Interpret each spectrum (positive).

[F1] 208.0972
120.081 | 100% (C8H10N+ loss of C3H4O3); 134.060 | 4% (C8H8NO+ loss of C3H6O2); 136.075 | 5% (C8H10NO+ loss of C3H4O2); 146.060 | 58% (C9H8NO+ loss of C2H6O2); 162.091 | 14% (C10H12NO+ loss of CH2O2); 166.086 | 39% (C9H12NO2+ loss of C2H2O)
Which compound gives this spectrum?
[M+H]+ of C11H13NO3; probably N-acetylphenylalanine, CC(=O)NC(Cc1ccccc1)C(=O)O or a near isomer. Retention time: 4.9 min.
Ranked candidates for C11H13NO3 [M+H]+: N-acetylphenylalanine, CC(=O)NC(Cc1ccccc1)C(=O)O 0.44; other 0.56

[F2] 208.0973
120.081 | 100% (C8H10N+ loss of C3H4O3); 146.060 | 59% (C9H8NO+ loss of C2H6O2); 162.091 | 14% (C10H12NO+ loss of CH2O2); 166.086 | 28% (C9H12NO2+ loss of C2H2O)
Which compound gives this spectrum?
Tentatively N-acetylphenylalanine, CC(=O)NC(Cc1ccccc1)C(=O)O (C11H13NO3, [M+H]+). Retention time: 4.9 min.
Ranked candidates for C11H13NO3 [M+H]+: N-acetylphenylalanine, CC(=O)NC(Cc1ccccc1)C(=O)O 0.69; other 0.31

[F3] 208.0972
120.081 | 100% (C8H10N+ loss of C3H4O3); 146.060 | 45% (C9H8NO+ loss of C2H6O2); 162.091 | 15% (C10H12NO+ loss of CH2O2); 166.086 | 29% (C9H12NO2+ loss of C2H2O); 190.050 | 5%
Annotation?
Tentatively N-acetylphenylalanine, CC(=O)NC(Cc1ccccc1)C(=O)O (C11H13NO3, [M+H]+). Retention time: 4.8 min.
Ranked candidates for C11H13NO3 [M+H]+: N-acetylphenylalanine, CC(=O)NC(Cc1ccccc1)C(=O)O 0.69; other 0.31

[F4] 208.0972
120.081 | 100% (C8H10N+ loss of C3H4O3); 146.060 | 20% (C9H8NO+ loss of C2H6O2); 162.091 | 12% (C10H12NO+ loss of CH2O2); 166.086 | 29% (C9H12NO2+ loss of C2H2O)
What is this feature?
[M+H]+ of C11H13NO3; probably N-acetylphenylalanine, CC(=O)NC(Cc1ccccc1)C(=O)O or a near isomer. Likely class: Carboxylic acids and derivatives. Retention time: 4.6 min.
Ranked candidates for C11H13NO3 [M+H]+: N-acetylphenylalanine, CC(=O)NC(Cc1ccccc1)C(=O)O 0.45; other 0.55

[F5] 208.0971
120.081 | 100% (C8H10N+ loss of C3H4O3); 146.059 | 17% (C9H8NO+ loss of C2H6O2); 162.091 | 14% (C10H12NO+ loss of CH2O2); 166.086 | 29% (C9H12NO2+ loss of C2H2O); 190.122 | 4%
What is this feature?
[M+H]+ of C11H13NO3; probably N-acetylphenylalanine, CC(=O)NC(Cc1ccccc1)C(=O)O or a near isomer. Retention time: 4.5 min.
Ranked candidates for C11H13NO3 [M+H]+: N-acetylphenylalanine, CC(=O)NC(Cc1ccccc1)C(=O)O 0.45; other 0.55

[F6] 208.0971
120.081 | 100% (C8H10N+ loss of C3H4O3); 146.060 | 29% (C9H8NO+ loss of C2H6O2); 162.091 | 17% (C10H12NO+ loss of CH2O2); 166.086 | 42% (C9H12NO2+ loss of C2H2O)
Annotation?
[M+H]+ of C11H13NO3; probably N-acetylphenylalanine, CC(=O)NC(Cc1ccccc1)C(=O)O or a near isomer. Retention time: 4.7 min.
Ranked candidates for C11H13NO3 [M+H]+: N-acetylphenylalanine, CC(=O)NC(Cc1ccccc1)C(=O)O 0.45; other 0.55

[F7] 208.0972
120.081 | 100% (C8H10N+ loss of C3H4O3); 146.060 | 47% (C9H8NO+ loss of C2H6O2); 162.090 | 14% (C10H12NO+ loss of CH2O2); 166.086 | 26% (C9H12NO2+ loss of C2H2O)
Identity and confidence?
Tentatively N-acetylphenylalanine, CC(=O)NC(Cc1ccccc1)C(=O)O (C11H13NO3, [M+H]+). Retention time: 5.0 min.
Ranked candidates for C11H13NO3 [M+H]+: N-acetylphenylalanine, CC(=O)NC(Cc1ccccc1)C(=O)O 0.69; other 0.31

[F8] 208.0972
120.081 | 100% (C8H10N+ loss of C3H4O3); 146.060 | 65% (C9H8NO+ loss of C2H6O2); 162.091 | 15% (C10H12NO+ loss of CH2O2); 166.086 | 36% (C9H12NO2+ loss of C2H2O); 190.122 | 5%
What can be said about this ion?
Tentatively N-acetylphenylalanine, CC(=O)NC(Cc1ccccc1)C(=O)O (C11H13NO3, [M+H]+). Retention time: 5.0 min.
Ranked candidates for C11H13NO3 [M+H]+: N-acetylphenylalanine, CC(=O)NC(Cc1ccccc1)C(=O)O 0.69; other 0.31

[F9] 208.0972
120.081 | 100% (C8H10N+ loss of C3H4O3); 146.059 | 31% (C9H8NO+ loss of C2H6O2); 162.091 | 17% (C10H12NO+ loss of CH2O2); 166.086 | 33% (C9H12NO2+ loss of C2H2O)
Annotation?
[M+H]+ of C11H13NO3; probably N-acetylphenylalanine, CC(=O)NC(Cc1ccccc1)C(=O)O or a near isomer. Retention time: 5.0 min.
Ranked candidates for C11H13NO3 [M+H]+: N-acetylphenylalanine, CC(=O)NC(Cc1ccccc1)C(=O)O 0.45; other 0.55

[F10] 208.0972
120.081 | 100% (C8H10N+ loss of C3H4O3); 146.059 | 21% (C9H8NO+ loss of C2H6O2); 162.091 | 15% (C10H12NO+ loss of CH2O2); 166.086 | 39% (C9H12NO2+ loss of C2H2O)
Which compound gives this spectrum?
[M+H]+ of C11H13NO3; probably N-acetylphenylalanine, CC(=O)NC(Cc1ccccc1)C(=O)O or a near isomer. Retention time: 4.5 min.
Ranked candidates for C11H13NO3 [M+H]+: N-acetylphenylalanine, CC(=O)NC(Cc1ccccc1)C(=O)O 0.45; other 0.55

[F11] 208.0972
120.081 | 100% (C8H10N+ loss of C3H4O3); 146.060 | 37% (C9H8NO+ loss of C2H6O2); 162.091 | 17% (C10H12NO+ loss of CH2O2); 166.086 | 36% (C9H12NO2+ loss of C2H2O)
Which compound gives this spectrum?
[M+H]+ of C11H13NO3; probably N-acetylphenylalanine, CC(=O)NC(Cc1ccccc1)C(=O)O or a near isomer. Likely class: Carboxylic acids and derivatives. Retention time: 4.8 min.
Ranked candidates for C11H13NO3 [M+H]+: N-acetylphenylalanine, CC(=O)NC(Cc1ccccc1)C(=O)O 0.44; other 0.56

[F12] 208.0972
120.081 | 100% (C8H10N+ loss of C3H4O3); 136.075 | 6% (C8H10NO+ loss of C3H4O2); 146.060 | 36% (C9H8NO+ loss of C2H6O2); 162.090 | 14% (C10H12NO+ loss of CH2O2); 166.086 | 31% (C9H12NO2+ loss of C2H2O)
Annotation?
[M+H]+ of C11H13NO3; probably N-acetylphenylalanine, CC(=O)NC(Cc1ccccc1)C(=O)O or a near isomer. Retention time: 5.0 min.
Ranked candidates for C11H13NO3 [M+H]+: N-acetylphenylalanine, CC(=O)NC(Cc1ccccc1)C(=O)O 0.45; other 0.55

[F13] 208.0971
120.081 | 100% (C8H10N+ loss of C3H4O3); 146.059 | 29% (C9H8NO+ loss of C2H6O2); 162.054 | 5% (C9H8NO2+ loss of C2H6O); 162.091 | 17% (C10H12NO+ loss of CH2O2); 166.086 | 35% (C9H12NO2+ loss of C2H2O); 190.122 | 4%; 208.097 | 6% (precursor)
What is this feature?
[M+H]+ of C11H13NO3; probably N-acetylphenylalanine, CC(=O)NC(Cc1ccccc1)C(=O)O or a near isomer. Likely class: Carboxylic acids and derivatives. Retention time: 4.7 min.
Ranked candidates for C11H13NO3 [M+H]+: N-acetylphenylalanine, CC(=O)NC(Cc1ccccc1)C(=O)O 0.45; other 0.55

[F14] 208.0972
120.081 | 100% (C8H10N+ loss of C3H4O3); 146.060 | 61% (C9H8NO+ loss of C2H6O2); 162.091 | 15% (C10H12NO+ loss of CH2O2); 166.086 | 29% (C9H12NO2+ loss of C2H2O)
Annotation?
Tentatively N-acetylphenylalanine, CC(=O)NC(Cc1ccccc1)C(=O)O (C11H13NO3, [M+H]+). Retention time: 4.9 min.
Ranked candidates for C11H13NO3 [M+H]+: N-acetylphenylalanine, CC(=O)NC(Cc1ccccc1)C(=O)O 0.69; other 0.31

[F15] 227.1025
70.066 | 100% (C4H8N+); 84.045 | 17% (C4H6NO+); 86.097 | 9% (C5H12N+); 90.977 | 11%; 125.071 | 27% (C6H9N2O+); 153.066 | 8% (C7H9N2O2+ loss of C3H6O2); 181.097 | 62% (C9H13N2O2+ loss of CH2O2); 191.033 | 19%; 209.091 | 99% (C10H13N2O3+ loss of H2O); 209.128 | 40%
What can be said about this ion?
Tentatively Cyclo(Pro-Glu), O=C(O)CCC1NC(=O)C2CCCN2C1=O or a related isomer (C10H14N2O4, [M+H]+). Retention time: 5.0 min.
Ranked candidates for C10H14N2O4 [M+H]+: Cyclo(Pro-Glu), O=C(O)CCC1NC(=O)C2CCCN2C1=O 0.59; CC(C(=O)O)N1CC(=O)N2CCCC2C1=O 0.05; O=C(O)CCN1CC(=O)N2CCCC2C1=O 0.03; other 0.33

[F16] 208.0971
120.081 | 100% (C8H10N+ loss of C3H4O3); 146.059 | 19% (C9H8NO+ loss of C2H6O2); 162.055 | 5% (C9H8NO2+ loss of C2H6O); 162.091 | 16% (C10H12NO+ loss of CH2O2); 166.086 | 32% (C9H12NO2+ loss of C2H2O)
What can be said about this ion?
[M+H]+ of C11H13NO3; probably N-acetylphenylalanine, CC(=O)NC(Cc1ccccc1)C(=O)O or a near isomer. Retention time: 4.6 min.
Ranked candidates for C11H13NO3 [M+H]+: N-acetylphenylalanine, CC(=O)NC(Cc1ccccc1)C(=O)O 0.45; other 0.55

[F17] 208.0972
120.081 | 100% (C8H10N+ loss of C3H4O3); 146.060 | 44% (C9H8NO+ loss of C2H6O2); 162.091 | 9% (C10H12NO+ loss of CH2O2); 166.086 | 39% (C9H12NO2+ loss of C2H2O); 190.121 | 4%
What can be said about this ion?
[M+H]+ of C11H13NO3; probably N-acetylphenylalanine, CC(=O)NC(Cc1ccccc1)C(=O)O or a near isomer. Likely class: Carboxylic acids and derivatives. Retention time: 4.8 min.
Ranked candidates for C11H13NO3 [M+H]+: N-acetylphenylalanine, CC(=O)NC(Cc1ccccc1)C(=O)O 0.45; other 0.55

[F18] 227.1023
70.066 | 75% (C4H8N+); 84.045 | 6% (C4H6NO+); 86.097 | 8% (C5H12N+); 125.071 | 16% (C6H9N2O+); 153.066 | 9% (C7H9N2O2+ loss of C3H6O2); 181.096 | 56% (C9H13N2O2+ loss of CH2O2); 191.034 | 9%; 209.092 | 100% (C10H13N2O3+ loss of H2O); 209.127 | 36%; 227.103 | 7% (precursor)
Best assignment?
Tentatively Cyclo(Pro-Glu), O=C(O)CCC1NC(=O)C2CCCN2C1=O or a related isomer (C10H14N2O4, [M+H]+). Retention time: 5.1 min.
Ranked candidates for C10H14N2O4 [M+H]+: Cyclo(Pro-Glu), O=C(O)CCC1NC(=O)C2CCCN2C1=O 0.60; CC(C(=O)O)N1CC(=O)N2CCCC2C1=O 0.05; O=C(O)CCN1CC(=O)N2CCCC2C1=O 0.03; other 0.32

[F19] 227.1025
70.066 | 86% (C4H8N+); 84.045 | 15% (C4H6NO+); 86.097 | 15% (C5H12N+); 90.977 | 10%; 117.086 | 7%; 125.071 | 18% (C6H9N2O+); 181.097 | 53% (C9H13N2O2+ loss of CH2O2); 191.034 | 24%; 209.092 | 100% (C10H13N2O3+ loss of H2O); 209.127 | 56%
What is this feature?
Tentatively Cyclo(Pro-Glu), O=C(O)CCC1NC(=O)C2CCCN2C1=O or a related isomer (C10H14N2O4, [M+H]+). Retention time: 4.8 min.
Ranked candidates for C10H14N2O4 [M+H]+: Cyclo(Pro-Glu), O=C(O)CCC1NC(=O)C2CCCN2C1=O 0.58; CC(C(=O)O)N1CC(=O)N2CCCC2C1=O 0.05; O=C(O)CCN1CC(=O)N2CCCC2C1=O 0.03; other 0.34

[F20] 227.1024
70.066 | 80% (C4H8N+); 84.045 | 14% (C4H6NO+); 91.878 | 6%; 125.071 | 24% (C6H9N2O+); 153.066 | 8% (C7H9N2O2+ loss of C3H6O2); 181.096 | 71% (C9H13N2O2+ loss of CH2O2); 191.033 | 9%; 209.092 | 100% (C10H13N2O3+ loss of H2O); 209.127 | 46%; 227.104 | 8% (precursor)
Identity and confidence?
Tentatively Cyclo(Pro-Glu), O=C(O)CCC1NC(=O)C2CCCN2C1=O or a related isomer (C10H14N2O4, [M+H]+). Retention time: 5.0 min.
Ranked candidates for C10H14N2O4 [M+H]+: Cyclo(Pro-Glu), O=C(O)CCC1NC(=O)C2CCCN2C1=O 0.60; CC(C(=O)O)N1CC(=O)N2CCCC2C1=O 0.05; O=C(O)CCN1CC(=O)N2CCCC2C1=O 0.03; other 0.32

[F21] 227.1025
70.066 | 73% (C4H8N+); 84.045 | 13% (C4H6NO+); 93.062 | 6%; 125.071 | 29% (C6H9N2O+); 150.021 | 8%; 153.065 | 11% (C7H9N2O2+ loss of C3H6O2); 181.097 | 64% (C9H13N2O2+ loss of CH2O2); 191.033 | 16%; 209.092 | 100% (C10H13N2O3+ loss of H2O); 209.127 | 51%
Annotation?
Tentatively Cyclo(Pro-Glu), O=C(O)CCC1NC(=O)C2CCCN2C1=O or a related isomer (C10H14N2O4, [M+H]+). Likely class: Carboxylic acids and derivatives. Retention time: 4.9 min.
Ranked candidates for C10H14N2O4 [M+H]+: Cyclo(Pro-Glu), O=C(O)CCC1NC(=O)C2CCCN2C1=O 0.60; CC(C(=O)O)N1CC(=O)N2CCCC2C1=O 0.05; O=C(O)CCN1CC(=O)N2CCCC2C1=O 0.03; other 0.32

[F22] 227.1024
70.066 | 88% (C4H8N+); 74.936 | 5%; 84.045 | 22% (C4H6NO+); 111.081 | 6% (C7H11O+); 125.070 | 27% (C6H9N2O+); 153.066 | 10% (C7H9N2O2+ loss of C3H6O2); 181.096 | 54% (C9H13N2O2+ loss of CH2O2); 191.034 | 25%; 209.092 | 100% (C10H13N2O3+ loss of H2O); 209.128 | 53%
What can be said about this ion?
Tentatively Cyclo(Pro-Glu), O=C(O)CCC1NC(=O)C2CCCN2C1=O or a related isomer (C10H14N2O4, [M+H]+). Retention time: 5.0 min.
Ranked candidates for C10H14N2O4 [M+H]+: Cyclo(Pro-Glu), O=C(O)CCC1NC(=O)C2CCCN2C1=O 0.59; CC(C(=O)O)N1CC(=O)N2CCCC2C1=O 0.05; O=C(O)CCN1CC(=O)N2CCCC2C1=O 0.03; other 0.33

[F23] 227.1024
70.066 | 100% (C4H8N+); 84.045 | 15% (C4H6NO+); 86.097 | 15% (C5H12N+); 125.071 | 21% (C6H9N2O+); 153.065 | 9% (C7H9N2O2+ loss of C3H6O2); 173.197 | 7%; 181.097 | 62% (C9H13N2O2+ loss of CH2O2); 191.033 | 22%; 209.092 | 93% (C10H13N2O3+ loss of H2O); 209.127 | 43%
What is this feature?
Tentatively Cyclo(Pro-Glu), O=C(O)CCC1NC(=O)C2CCCN2C1=O or a related isomer (C10H14N2O4, [M+H]+). Retention time: 4.7 min.
Ranked candidates for C10H14N2O4 [M+H]+: Cyclo(Pro-Glu), O=C(O)CCC1NC(=O)C2CCCN2C1=O 0.59; CC(C(=O)O)N1CC(=O)N2CCCC2C1=O 0.05; O=C(O)CCN1CC(=O)N2CCCC2C1=O 0.03; other 0.33

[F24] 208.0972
120.081 | 100% (C8H10N+ loss of C3H4O3); 136.075 | 4% (C8H10NO+ loss of C3H4O2); 146.060 | 56% (C9H8NO+ loss of C2H6O2); 162.091 | 15% (C10H12NO+ loss of CH2O2); 166.086 | 30% (C9H12NO2+ loss of C2H2O)
Best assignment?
[M+H]+ of C11H13NO3; probably N-acetylphenylalanine, CC(=O)NC(Cc1ccccc1)C(=O)O or a near isomer. Retention time: 4.9 min.
Ranked candidates for C11H13NO3 [M+H]+: N-acetylphenylalanine, CC(=O)NC(Cc1ccccc1)C(=O)O 0.44; other 0.56

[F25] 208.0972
120.081 | 100% (C8H10N+ loss of C3H4O3); 136.075 | 6% (C8H10NO+ loss of C3H4O2); 146.059 | 27% (C9H8NO+ loss of C2H6O2); 162.091 | 14% (C10H12NO+ loss of CH2O2); 166.086 | 32% (C9H12NO2+ loss of C2H2O); 190.122 | 4%; 208.095 | 4% (precursor)
Annotation?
[M+H]+ of C11H13NO3; probably N-acetylphenylalanine, CC(=O)NC(Cc1ccccc1)C(=O)O or a near isomer. Retention time: 4.7 min.
Ranked candidates for C11H13NO3 [M+H]+: N-acetylphenylalanine, CC(=O)NC(Cc1ccccc1)C(=O)O 0.45; other 0.55

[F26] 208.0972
120.081 | 100% (C8H10N+ loss of C3H4O3); 146.060 | 20% (C9H8NO+ loss of C2H6O2); 162.091 | 11% (C10H12NO+ loss of CH2O2); 166.086 | 33% (C9H12NO2+ loss of C2H2O); 190.122 | 4%
What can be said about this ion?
[M+H]+ of C11H13NO3; probably N-acetylphenylalanine, CC(=O)NC(Cc1ccccc1)C(=O)O or a near isomer. Likely class: Carboxylic acids and derivatives. Retention time: 5.1 min.
Ranked candidates for C11H13NO3 [M+H]+: N-acetylphenylalanine, CC(=O)NC(Cc1ccccc1)C(=O)O 0.45; other 0.55

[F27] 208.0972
120.081 | 100% (C8H10N+ loss of C3H4O3); 146.060 | 15% (C9H8NO+ loss of C2H6O2); 162.090 | 18% (C10H12NO+ loss of CH2O2); 166.086 | 37% (C9H12NO2+ loss of C2H2O)
Best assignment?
[M+H]+ of C11H13NO3; probably N-acetylphenylalanine, CC(=O)NC(Cc1ccccc1)C(=O)O or a near isomer. Likely class: Carboxylic acids and derivatives. Retention time: 4.5 min.
Ranked candidates for C11H13NO3 [M+H]+: N-acetylphenylalanine, CC(=O)NC(Cc1ccccc1)C(=O)O 0.45; other 0.55

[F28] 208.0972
120.081 | 100% (C8H10N+ loss of C3H4O3); 146.060 | 20% (C9H8NO+ loss of C2H6O2); 162.091 | 15% (C10H12NO+ loss of CH2O2); 166.086 | 32% (C9H12NO2+ loss of C2H2O)
What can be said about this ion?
[M+H]+ of C11H13NO3; probably N-acetylphenylalanine, CC(=O)NC(Cc1ccccc1)C(=O)O or a near isomer. Retention time: 4.6 min.
Ranked candidates for C11H13NO3 [M+H]+: N-acetylphenylalanine, CC(=O)NC(Cc1ccccc1)C(=O)O 0.45; other 0.55

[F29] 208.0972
120.081 | 100% (C8H10N+ loss of C3H4O3); 146.059 | 36% (C9H8NO+ loss of C2H6O2); 162.091 | 12% (C10H12NO+ loss of CH2O2); 166.086 | 36% (C9H12NO2+ loss of C2H2O); 190.122 | 5%
Annotation?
[M+H]+ of C11H13NO3; probably N-acetylphenylalanine, CC(=O)NC(Cc1ccccc1)C(=O)O or a near isomer. Retention time: 4.8 min.
Ranked candidates for C11H13NO3 [M+H]+: N-acetylphenylalanine, CC(=O)NC(Cc1ccccc1)C(=O)O 0.45; other 0.55

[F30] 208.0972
120.081 | 100% (C8H10N+ loss of C3H4O3); 146.060 | 28% (C9H8NO+ loss of C2H6O2); 162.091 | 16% (C10H12NO+ loss of CH2O2); 166.086 | 33% (C9H12NO2+ loss of C2H2O)
Which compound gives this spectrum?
[M+H]+ of C11H13NO3; probably N-acetylphenylalanine, CC(=O)NC(Cc1ccccc1)C(=O)O or a near isomer. Retention time: 4.7 min.
Ranked candidates for C11H13NO3 [M+H]+: N-acetylphenylalanine, CC(=O)NC(Cc1ccccc1)C(=O)O 0.45; other 0.55

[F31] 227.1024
70.066 | 93% (C4H8N+); 84.045 | 13% (C4H6NO+); 86.096 | 6% (C5H12N+); 125.071 | 20% (C6H9N2O+); 181.097 | 62% (C9H13N2O2+ loss of CH2O2); 191.033 | 11%; 209.091 | 100% (C10H13N2O3+ loss of H2O); 209.128 | 35%
Annotation?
Tentatively Cyclo(Pro-Glu), O=C(O)CCC1NC(=O)C2CCCN2C1=O or a related isomer (C10H14N2O4, [M+H]+). Retention time: 5.1 min.
Ranked candidates for C10H14N2O4 [M+H]+: Cyclo(Pro-Glu), O=C(O)CCC1NC(=O)C2CCCN2C1=O 0.60; CC(C(=O)O)N1CC(=O)N2CCCC2C1=O 0.05; O=C(O)CCN1CC(=O)N2CCCC2C1=O 0.03; other 0.32

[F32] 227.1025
70.066 | 81% (C4H8N+); 80.874 | 6%; 84.045 | 12% (C4H6NO+); 86.097 | 8% (C5H12N+); 90.977 | 11%; 125.071 | 23% (C6H9N2O+); 181.096 | 54% (C9H13N2O2+ loss of CH2O2); 191.033 | 16%; 209.092 | 100% (C10H13N2O3+ loss of H2O); 209.127 | 49%
Annotation?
Tentatively Cyclo(Pro-Glu), O=C(O)CCC1NC(=O)C2CCCN2C1=O or a related isomer (C10H14N2O4, [M+H]+). Retention time: 4.9 min.
Ranked candidates for C10H14N2O4 [M+H]+: Cyclo(Pro-Glu), O=C(O)CCC1NC(=O)C2CCCN2C1=O 0.59; CC(C(=O)O)N1CC(=O)N2CCCC2C1=O 0.05; O=C(O)CCN1CC(=O)N2CCCC2C1=O 0.03; other 0.33

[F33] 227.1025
70.066 | 94% (C4H8N+); 84.045 | 12% (C4H6NO+); 86.097 | 7% (C5H12N+); 90.977 | 8%; 125.070 | 17% (C6H9N2O+); 153.065 | 7% (C7H9N2O2+ loss of C3H6O2); 181.097 | 56% (C9H13N2O2+ loss of CH2O2); 191.033 | 15%; 209.091 | 100% (C10H13N2O3+ loss of H2O); 209.127 | 45%
Identity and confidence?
Tentatively Cyclo(Pro-Glu), O=C(O)CCC1NC(=O)C2CCCN2C1=O or a related isomer (C10H14N2O4, [M+H]+). Likely class: Carboxylic acids and derivatives. Retention time: 5.0 min.
Ranked candidates for C10H14N2O4 [M+H]+: Cyclo(Pro-Glu), O=C(O)CCC1NC(=O)C2CCCN2C1=O 0.59; CC(C(=O)O)N1CC(=O)N2CCCC2C1=O 0.05; O=C(O)CCN1CC(=O)N2CCCC2C1=O 0.03; other 0.33

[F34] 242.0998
89.886 | 5%; 112.037 | 12% (C3H7NNaO2+); 153.052 | 13% (C6H10NaO3+ loss of C3H7NO2); 174.225 | 5%; 224.088 | 12% (C9H15NNaO4+ loss of H2O); 242.099 | 100% (precursor)
Best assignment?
Tentatively pantothenic acid, CC(C)(CO)C(O)C(=O)NCCC(=O)O (C9H17NO5, [M+Na]+). Retention time: 5.0 min.
Ranked candidates for C9H17NO5 [M+Na]+: pantothenic acid, CC(C)(CO)C(O)C(=O)NCCC(=O)O 0.60; other 0.40

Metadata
Organism or sample type: Streptomyces coelicolor
Acquired on: Diones UltiMate 3000
Preparation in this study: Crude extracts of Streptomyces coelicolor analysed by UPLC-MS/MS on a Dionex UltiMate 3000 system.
Study: Streptomyces data August 2019
